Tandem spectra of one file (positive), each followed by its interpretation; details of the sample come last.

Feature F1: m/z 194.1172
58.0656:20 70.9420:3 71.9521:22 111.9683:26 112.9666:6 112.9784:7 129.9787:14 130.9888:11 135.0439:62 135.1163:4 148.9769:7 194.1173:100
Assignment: C11H16NO2+; most likely C11H16NO2 as [M]+. No structure assigned. It comes off at 298 s.

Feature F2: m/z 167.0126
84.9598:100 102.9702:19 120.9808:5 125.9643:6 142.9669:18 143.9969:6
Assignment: Reads as inorganic or metal-containing ion. It comes off at 284 s.

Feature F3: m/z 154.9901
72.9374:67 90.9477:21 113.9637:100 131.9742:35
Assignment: Reads as inorganic or metal-containing ion. It comes off at 281 s.

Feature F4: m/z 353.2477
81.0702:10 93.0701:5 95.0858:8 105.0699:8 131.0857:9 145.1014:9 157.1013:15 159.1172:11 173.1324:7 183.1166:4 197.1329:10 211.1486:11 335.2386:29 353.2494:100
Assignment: Ion formula C24H33O2+; adduct and structure open. Class: Steroids and steroid derivatives. It comes off at 293 s.
Peak assignments: m/z 353.2494 C24H33O2+ precursor; m/z 211.1486 C16H19+; m/z 197.1329 C15H17+; m/z 183.1166 C14H15+; m/z 173.1324 C13H17+; m/z 159.1172 C12H15+; m/z 157.1013 C12H13+; m/z 145.1014 C11H13+; m/z 131.0857 C10H11+; m/z 105.0699 C8H9+; m/z 95.0858 C7H11+; m/z 93.0701 C7H9+; m/z 81.0702 C6H9+

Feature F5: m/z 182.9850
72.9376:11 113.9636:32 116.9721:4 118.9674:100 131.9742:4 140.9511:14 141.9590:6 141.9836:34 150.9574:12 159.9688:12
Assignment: Reads as inorganic or metal-containing ion. It comes off at 287 s.

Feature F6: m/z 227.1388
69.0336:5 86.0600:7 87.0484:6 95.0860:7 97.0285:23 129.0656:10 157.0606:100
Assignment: Likely pentobarbital, CCCC(C)C1(CC)C(=O)NC(=O)NC1=O (C11H18N2O3, [M+H]+). Class: Azolidines. It comes off at 285 s.
Chance of each structure for C11H18N2O3 [M+H]+: pentobarbital, CCCC(C)C1(CC)C(=O)NC(=O)NC1=O, p=73%; none of these, p=27%
Peak assignments: m/z 157.0606 C6H9N2O3+ from *C1(CC)C(=O)NC(=O)NC1=O; m/z 129.0656 C5H9N2O2+ (C6H10O lost); m/z 97.0285 C5H5O2+; m/z 95.0860 C7H11+; m/z 86.0600 C4H8NO+; m/z 69.0336 C4H5O+

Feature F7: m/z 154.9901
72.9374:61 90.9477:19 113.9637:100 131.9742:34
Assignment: Reads as inorganic or metal-containing ion. It comes off at 295 s.

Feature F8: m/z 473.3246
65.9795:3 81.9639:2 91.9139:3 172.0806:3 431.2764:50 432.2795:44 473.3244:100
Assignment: Tentative composition C29H45O5+. A better scan would help confirm this. It comes off at 284 s.

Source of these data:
Organism or sample type: Rattus
Instrument: Q Exactive
Preparation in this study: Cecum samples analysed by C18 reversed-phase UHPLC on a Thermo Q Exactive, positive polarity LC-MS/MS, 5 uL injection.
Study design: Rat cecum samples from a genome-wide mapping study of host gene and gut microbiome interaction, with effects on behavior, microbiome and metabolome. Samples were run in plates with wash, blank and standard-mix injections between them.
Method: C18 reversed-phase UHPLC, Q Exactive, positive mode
Material: cecum
Project: SEED - Rat Cecum
